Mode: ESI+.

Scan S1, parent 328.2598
114.0915 = 100 (C6H12NO+)
89.0599 = 81
133.0861 = 27
177.1123 = 17
328.2596 = 16 (precursor)
227.1758 = 9 (C12H23N2O2+ loss of C5H11NO)
244.2023 = 7 (C12H26N3O2+ loss of C5H8O)
67.0159 = 7
228.1604 = 7 (C12H22NO3+ loss of C5H12N2)
91.8682 = 6
131.1178 = 6 (C6H15N2O+ loss of C11H19NO2)
144.0769 = 6 (C5H10N3O2+ loss of C12H24O)
113.1070 = 5 (C6H13N2+)
87.0438 = 4 (C4H7O2+)
Result: Ion C17H34N3O3+, likely [M+H]+ of C17H33N3O3; structure open. Likely class: Fatty Acyls. A better scan would help confirm this. tR 187 s.
Chance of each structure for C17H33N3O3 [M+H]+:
  CCCCC(=O)NCCCCCC(=O)NCCCCCC(N)=O (in silico): 0.14
  other: 0.86

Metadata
Organism or sample type: Pseudomonas psychrophila
Mass spectrometer: Q Exactive
Study design: Extracts of Pseudomonas psychrophila isolates from cheese were profiled by untargeted LC-MS/MS. Some cultures were grown with added iron (3 mM Fe), alongside blanks and standard mixes.
Preparation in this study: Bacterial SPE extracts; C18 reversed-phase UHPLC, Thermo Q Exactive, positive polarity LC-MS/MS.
Method: C18 RP, positive, Q Exactive
Dataset: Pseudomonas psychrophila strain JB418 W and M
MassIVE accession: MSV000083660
